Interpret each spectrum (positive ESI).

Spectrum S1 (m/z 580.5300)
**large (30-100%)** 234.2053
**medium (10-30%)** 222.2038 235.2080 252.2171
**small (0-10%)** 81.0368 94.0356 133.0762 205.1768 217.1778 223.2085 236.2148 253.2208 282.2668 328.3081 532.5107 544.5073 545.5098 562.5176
Candidate ion formulas, none certain: C36H70NO4+ (31% of fragment height). The first would be C36H69NO4 as [M+H]+. Assuming C36H70NO4+: main product ions: 544.5073 C36H66NO2+, 234.2053 C12H28NO3+. tR 482 s.

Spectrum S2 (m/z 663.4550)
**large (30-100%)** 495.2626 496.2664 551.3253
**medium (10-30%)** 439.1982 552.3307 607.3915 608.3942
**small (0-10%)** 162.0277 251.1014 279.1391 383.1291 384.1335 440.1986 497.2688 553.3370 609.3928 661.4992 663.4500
Best ion formula, uncertain: C42H64O4P+. Another ion of the same compound would help confirm this. tR 512 s.

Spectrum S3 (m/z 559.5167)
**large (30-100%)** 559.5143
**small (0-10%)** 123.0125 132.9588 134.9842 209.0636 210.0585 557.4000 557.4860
Likely inorganic or metal-containing ion. A better scan would help confirm this. tR 516 s.

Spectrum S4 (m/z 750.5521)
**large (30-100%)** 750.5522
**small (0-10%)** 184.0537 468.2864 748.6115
Best ion formula, uncertain: C43H76NO9+. A better scan would help confirm this. tR 427 s.

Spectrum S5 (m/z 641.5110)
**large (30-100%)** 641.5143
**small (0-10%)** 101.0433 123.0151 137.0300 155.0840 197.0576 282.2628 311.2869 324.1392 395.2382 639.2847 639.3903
Best ion formula, uncertain: C39H70NaO5+. A better scan would help confirm this. tR 522 s.

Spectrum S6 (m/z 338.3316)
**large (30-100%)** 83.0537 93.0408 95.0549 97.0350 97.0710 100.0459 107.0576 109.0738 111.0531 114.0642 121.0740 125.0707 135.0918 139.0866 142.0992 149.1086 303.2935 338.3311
Neutral losses: H2O + NH3 to 303.2935. Small ions: 135.0918 C8H11N2+. tR 408 s.

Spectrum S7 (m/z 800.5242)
**large (30-100%)** 146.9576 617.4547 618.4566 741.4495 [C41H67NaO8P+ loss of C3H9N] 800.5239 [C44H76NNaO8P+ (precursor)]
**medium (10-30%)** 248.2217 [C13H30NO3+] 558.5223 595.4730 619.4598 742.4542
**small (0-10%)** 86.0652 184.0534 328.3100 463.2157 576.5342 596.4758 738.5922 743.4546
Best ion formula, uncertain: C44H76NNaO8P+. Class: Glycerophospholipids. tR 453 s.

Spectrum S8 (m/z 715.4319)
**large (30-100%)** 595.4700 [C37H64NaO4+] 617.4514 [C39H62NaO4+ loss of H3PO4] 618.4571 715.4294 [C39H65NaO8P+ (precursor)]
**medium (10-30%)** 120.9396 497.2721 596.4728
**small (0-10%)** 104.0403 121.0773 193.1413 261.2083 437.2019 455.2083 575.4953 597.4825 599.5029 619.4673 [C39H64NaO4+ loss of HO4P] 621.4827
Best ion formula, uncertain: C39H65NaO8P+. tR 457 s.

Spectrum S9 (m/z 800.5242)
**large (30-100%)** 146.9578 595.4706 617.4533 618.4554 741.4482 [C41H67NaO8P+ loss of C3H9N] 742.4520 [C41H68NaO8P+•] 800.5217 [C44H76NNaO8P+ (precursor)]
**medium (10-30%)** 86.0653 596.4726 619.4590
**small (0-10%)** 164.9701 184.0546 261.2033 463.2179 500.3112 711.5589 743.4601 [C41H69NaO8P+ loss of C3H7N] 798.6244
Best ion formula, uncertain: C44H76NNaO8P+. Class: Glycerophospholipids. tR 487 s.

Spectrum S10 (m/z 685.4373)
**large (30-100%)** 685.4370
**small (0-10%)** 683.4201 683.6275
Composition C42H63NaO4P+; not identified further. Another ion of the same compound would help confirm this. tR 505 s.

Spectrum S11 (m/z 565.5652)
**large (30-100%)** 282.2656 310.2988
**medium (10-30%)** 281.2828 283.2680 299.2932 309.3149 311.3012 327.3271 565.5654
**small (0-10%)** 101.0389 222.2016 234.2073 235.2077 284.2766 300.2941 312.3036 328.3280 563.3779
Candidate ion formulas, none certain: C36H73N2O2+ (60% of fragment height). tR 445 s.

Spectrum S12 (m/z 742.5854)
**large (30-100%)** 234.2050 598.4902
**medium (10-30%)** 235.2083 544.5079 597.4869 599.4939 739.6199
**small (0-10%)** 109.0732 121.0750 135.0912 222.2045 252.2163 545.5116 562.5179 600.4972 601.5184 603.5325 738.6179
Best ion formula, uncertain: C42H80NO9+. tR 446 s.

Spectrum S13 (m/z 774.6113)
**large (30-100%)** 231.1949 [C13H27O3+] 248.2213 [C13H30NO3+] 249.2057 [C13H29O4+] 266.2331 328.3110 [C24H40+•] 576.5333 [C37H70NO3+] 594.5434 [C37H72NO4+] 595.5468
**medium (10-30%)** 177.1422 184.0533 254.2328 267.2223 329.3120 438.3877 558.5214 577.5386 595.4743 596.5526
C43H84NO10+; most likely C43H83NO10 as [M+H]+. No structure assigned. tR 416 s.

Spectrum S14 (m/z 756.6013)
**large (30-100%)** 248.2217 [C13H30NO3+] 671.5219 [C42H71O6+ loss of CH11NO3]
**medium (10-30%)** 231.1936 249.2239 266.2334 328.3097 424.3719 558.5214 559.5239 576.5327 [C37H70NO3+] 672.5267
**small (0-10%)** 184.0523 498.3759 500.3900 560.5358 577.5350 595.4727 738.5904 [C43H80NO8+ loss of H2O]
Probably HexCer 37:2;O3, C43H81NO9, as [M+H]+. tR 456 s.

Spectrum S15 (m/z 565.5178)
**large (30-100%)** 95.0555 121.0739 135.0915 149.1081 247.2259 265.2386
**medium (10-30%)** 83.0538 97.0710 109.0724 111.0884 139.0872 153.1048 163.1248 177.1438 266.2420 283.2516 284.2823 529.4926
Small ions: 139.0872 C7H11N2O+, 135.0915 C8H11N2+. tR 380 s.

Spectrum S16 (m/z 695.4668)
**large (30-100%)** 597.4874 [C37H66NaO4+ loss of H3PO4] 598.4879 599.5030 [C37H68NaO4+ loss of HO4P] 695.4668 [C37H69NaO8P+ (precursor)]
**medium (10-30%)** 263.2242 337.2615 523.4481 575.5018 [C35H68NaO4+] 600.5029 601.5170 693.4794
**small (0-10%)** 95.0545 147.0956 154.9866 [C4H5NaO3P+] 245.2130 261.2061 [C14H29O4+] 541.4620 595.4693
Probably PA 34:2, C37H69O8P, as [M+Na]+. A better scan would help confirm this. tR 420 s.

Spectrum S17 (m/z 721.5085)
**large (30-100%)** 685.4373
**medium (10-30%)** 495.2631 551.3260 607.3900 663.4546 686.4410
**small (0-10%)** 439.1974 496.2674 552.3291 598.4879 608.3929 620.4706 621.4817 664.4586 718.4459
Best ion formula, uncertain: C44H70N2O4P+. Another ion of the same compound would help confirm this. Some main peaks are unassigned, so the spectrum may be mixed. tR 512 s.

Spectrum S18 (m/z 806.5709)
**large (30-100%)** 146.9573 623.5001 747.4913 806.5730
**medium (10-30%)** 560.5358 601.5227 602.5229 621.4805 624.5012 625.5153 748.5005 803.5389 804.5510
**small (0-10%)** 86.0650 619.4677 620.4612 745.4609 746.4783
Best ion formula, uncertain: C46H81NO8P+. tR 452 s.

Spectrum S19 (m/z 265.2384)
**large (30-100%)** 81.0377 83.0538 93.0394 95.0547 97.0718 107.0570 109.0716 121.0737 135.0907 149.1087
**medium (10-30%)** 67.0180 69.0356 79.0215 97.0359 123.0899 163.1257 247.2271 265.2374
Neutral losses: H2O to 247.2271. tR 379 s.

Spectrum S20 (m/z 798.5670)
**large (30-100%)** 184.0530
**medium (10-30%)** 659.5955 [C43H79O4+] 737.6143
**small (0-10%)** 86.0647 124.9727 168.0563 185.0549 306.2676 474.3731 498.3818 660.5983 661.6077 736.6141 738.6201 780.5604 781.5663 796.5490 798.5717 [C44H81NO9P+ (precursor)]
A weak lead: PC 36:4;O, C44H80NO9P, [M+H]+. Another ion of the same compound would help confirm this. tR 403 s.

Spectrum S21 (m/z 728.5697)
**large (30-100%)** 248.2212 [C13H30NO3+] 249.2253 725.6113
**medium (10-30%)** 184.0530 231.1946 [C13H27O3+] 266.2341 300.2784 301.2759 [C21H35N+•] 396.3394 [C28H44O+•] 530.4880 548.4977 [C39H64O+•] 685.4332
**small (0-10%)** 232.1970 531.4987 [C32H67O5+] 532.5126 601.5153 635.4616 726.6157
Probably HexCer 35:2;O3, C41H77NO9, as [M+H]+. tR 429 s.

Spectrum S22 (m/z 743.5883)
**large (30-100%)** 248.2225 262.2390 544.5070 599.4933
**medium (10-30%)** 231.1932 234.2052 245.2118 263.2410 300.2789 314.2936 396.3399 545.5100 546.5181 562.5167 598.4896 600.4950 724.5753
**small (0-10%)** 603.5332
Best ion formula, uncertain: C42H80NO9+. What was isolated is the M+1 isotope of that ion. tR 440 s.

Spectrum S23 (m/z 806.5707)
**large (30-100%)** 146.9577 601.5172 [C39H69O4+] 623.5018 624.5046 747.4958 [C43H72O8P+ loss of C3H9N] 806.5709 [C46H81NO8P+ (precursor)]
**medium (10-30%)** 207.9807 602.5209 748.4968 749.5021
**small (0-10%)** 86.0649 164.9695 184.0536 265.2345 465.2313 596.4750 625.5106 804.5528
Best ion formula, uncertain: C46H81NO8P+. tR 413 s.

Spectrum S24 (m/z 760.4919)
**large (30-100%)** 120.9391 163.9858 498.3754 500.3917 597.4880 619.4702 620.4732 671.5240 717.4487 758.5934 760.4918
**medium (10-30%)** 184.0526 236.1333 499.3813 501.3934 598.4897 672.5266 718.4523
Best ion formula, uncertain: C41H72NNaO8P+. Another ion of the same compound would help confirm this. tR 440 s.

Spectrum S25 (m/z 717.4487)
**large (30-100%)** 597.4869 [C37H66NaO4+] 619.4699 [C39H64NaO4+ loss of H3PO4] 620.4753 717.4474 [C39H67NaO8P+ (precursor)]
**medium (10-30%)** 120.9394 551.3294 598.4888 607.3884
**small (0-10%)** 95.0566 109.0718 437.1956 461.1980 495.2647 599.4961 621.4775 623.4932 663.4528 715.6363
Probably PA 36:5, C39H67O8P, as [M+Na]+. tR 509 s.

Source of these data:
Species: Amanita pachycolea
Instrument: impact HD
Sample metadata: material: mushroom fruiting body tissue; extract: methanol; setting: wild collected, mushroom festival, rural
Project: Mount Pisgah Mushrooms 2019 Samples
Tags: Mushrooms, Mount Pisgah
Repository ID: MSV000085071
